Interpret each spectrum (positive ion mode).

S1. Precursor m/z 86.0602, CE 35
56.050 (11) (C3H6N+ (CH2O lost)), 56.965 (14), 57.058 (8),
58.065 (12) (C3H8N+ (CO lost)), 68.050 (5) (C4H6N+ (H2O lost)), 69.033 (5) (C4H5O+ (NH3 lost)),
69.070 (8), 70.029 (5) (C3H4NO+ (CH4 lost)), 86.060 (100) (C4H8NO+ precursor)
Annotation: C4H8NO+; most likely C4H7NO as [M+H]+. No structure assigned. The spectrum may be mixed. tR 6.5 min.

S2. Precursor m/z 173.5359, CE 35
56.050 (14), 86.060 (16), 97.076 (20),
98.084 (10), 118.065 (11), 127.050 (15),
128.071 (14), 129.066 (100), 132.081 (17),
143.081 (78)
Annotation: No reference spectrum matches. No confident formula. The spectrum may be mixed. tR 6.5 min.

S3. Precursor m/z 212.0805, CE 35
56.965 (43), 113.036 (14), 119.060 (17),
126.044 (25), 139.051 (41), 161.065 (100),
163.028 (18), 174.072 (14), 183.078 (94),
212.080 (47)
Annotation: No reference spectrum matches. No confident formula. Small ions: 119.060 C7H7N2+. tR 6.5 min.

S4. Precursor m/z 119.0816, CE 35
56.050 (100) (C3H6N+ (CH5NO2 lost)), 65.039 (5), 86.956 (4),
86.993 (11), 91.054 (58), 95.049 (5),
102.055 (60) (C4H8NO2+ (NH3 lost)), 105.003 (25), 119.082 (5) (C4H11N2O2+ precursor),
119.086 (25)
Annotation: C4H11N2O2+; most likely C4H10N2O2 as [M+H]+. No structure assigned. Class: Carboxylic acids and derivatives. The spectrum may be mixed. tR 6.6 min.
Ranked candidates for C4H10N2O2 [M+H]+: 2,4-Diaminobutyric acid, NCCC(N)C(=O)O: 0.47 | N-(2-Aminoethyl)glycine, NCCNCC(=O)O: 0.15 | 2,3-diaminobutanoic acid, CC(N)C(N)C(=O)O: 0.03 | something else: 0.35

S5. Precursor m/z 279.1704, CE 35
57.070 (14) (C4H9+), 120.081 (40) (C8H10N+), 121.028 (4),
149.023 (100) (C8H5O3+), 167.086 (2)
Annotation: Ion formula probably C15H23N2O3+. This spectrum alone may not be enough to confirm it. The spectrum may be mixed. tR 6.6 min.

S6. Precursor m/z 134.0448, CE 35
60.045 (52) (C2H6NO+ (C2H2O3 lost)), 69.983 (4), 79.055 (5),
84.960 (3), 87.994 (11), 88.040 (100) (C3H6NO2+ (CH2O2 lost)),
105.004 (3), 105.034 (3), 106.004 (9),
106.065 (11)
Annotation: [M+H]+ of C4H7NO4, probably Iminodiacetic acid, O=C(O)CNCC(=O)O. Class: Carboxylic acids and derivatives. tR 6.7 min.
Ranked candidates for C4H7NO4 [M+H]+: Iminodiacetic acid, O=C(O)CNCC(=O)O: 0.79 | something else: 0.21

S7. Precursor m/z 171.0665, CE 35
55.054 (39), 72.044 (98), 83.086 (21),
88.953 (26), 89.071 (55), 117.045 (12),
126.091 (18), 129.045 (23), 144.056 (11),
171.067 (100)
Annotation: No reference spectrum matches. No confident formula. Small ions: 144.056 C8H6N3+, 129.045 C8H5N2+, 117.045 C7H5N2+, 83.086 C6H11+, 55.054 C4H7+. The spectrum may be mixed. tR 6.7 min.

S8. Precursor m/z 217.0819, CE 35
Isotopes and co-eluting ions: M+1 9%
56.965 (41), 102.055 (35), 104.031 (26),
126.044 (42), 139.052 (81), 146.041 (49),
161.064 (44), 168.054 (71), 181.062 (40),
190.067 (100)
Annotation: Ion formula C8H13N2O5+; adduct and structure open. A better scan would help confirm this. Much of the strong signal is not assigned to this ion. tR 6.7 min.

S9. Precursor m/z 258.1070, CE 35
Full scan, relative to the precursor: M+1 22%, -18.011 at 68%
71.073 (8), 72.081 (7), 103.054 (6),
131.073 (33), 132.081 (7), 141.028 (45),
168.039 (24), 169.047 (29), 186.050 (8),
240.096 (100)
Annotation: Ion formula probably C13H19ClNO2+. The selected precursor is its M+2 isotope peak. tR 6.7 min.

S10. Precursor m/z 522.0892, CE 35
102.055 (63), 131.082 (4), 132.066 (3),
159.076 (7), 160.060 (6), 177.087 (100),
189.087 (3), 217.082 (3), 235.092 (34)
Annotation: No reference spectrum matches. No confident formula. Small ions: 160.060 C6H10NO4+, 159.076 C6H11N2O3+, 102.055 C4H8NO2+. tR 6.8 min.

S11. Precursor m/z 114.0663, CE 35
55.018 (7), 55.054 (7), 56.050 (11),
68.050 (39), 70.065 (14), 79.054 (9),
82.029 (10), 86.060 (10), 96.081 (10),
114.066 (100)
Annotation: C4H8N3O+; most likely C4H7N3O as [M+H]+. No structure assigned. The spectrum may be mixed. tR 6.8 min.

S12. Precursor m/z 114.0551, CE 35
55.018 (9) (C3H3O+ (C2H5NO lost)), 56.050 (11) (C3H6N+ (C2H2O2 lost)), 68.049 (61) (C4H6N+ (CH2O2 lost)),
69.070 (13), 70.065 (18) (C4H8N+ (CO2 lost)), 79.054 (15),
82.029 (11) (C4H4NO+ (CH4O lost)), 86.060 (18) (C4H8NO+ (CO lost)), 96.081 (10),
114.055 (100) (C5H8NO2+ precursor)
Annotation: C5H8NO2+; most likely C5H7NO2 as [M+H]+. No structure assigned. The spectrum may be mixed. tR 6.9 min.

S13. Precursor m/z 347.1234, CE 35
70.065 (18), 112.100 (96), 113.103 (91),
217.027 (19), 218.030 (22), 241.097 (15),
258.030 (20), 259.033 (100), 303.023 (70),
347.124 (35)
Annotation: Ion formula probably C17H19N2O6+. This spectrum alone may not be enough to confirm it. The spectrum may be mixed. tR 6.9 min.

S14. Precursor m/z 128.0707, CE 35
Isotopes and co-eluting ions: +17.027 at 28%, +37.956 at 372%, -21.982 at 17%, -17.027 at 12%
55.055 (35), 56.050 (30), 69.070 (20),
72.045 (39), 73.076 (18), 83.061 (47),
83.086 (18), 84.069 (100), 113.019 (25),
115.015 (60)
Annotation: Ion formula probably C6H10NO2+. Much of the strong signal is not assigned to this ion. tR 6.9 min.

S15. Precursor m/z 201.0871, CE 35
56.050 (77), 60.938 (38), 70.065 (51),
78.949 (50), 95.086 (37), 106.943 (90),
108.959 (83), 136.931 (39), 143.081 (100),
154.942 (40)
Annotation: Ion formula probably C8H13N2O4+. May be an in-source fragment. Much of the strong signal is not assigned to this ion. tR 6.9 min.

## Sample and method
Acquired on: Thermo Orbitrap ID-X tribrid
Run type: pooled QC
This injection: chromatography: Reversed phase; Thermo Accucore C18 (100 2.1mm, 2.6um); material: Blood (plasma)
Dataset: Metabolomics of COVID patients
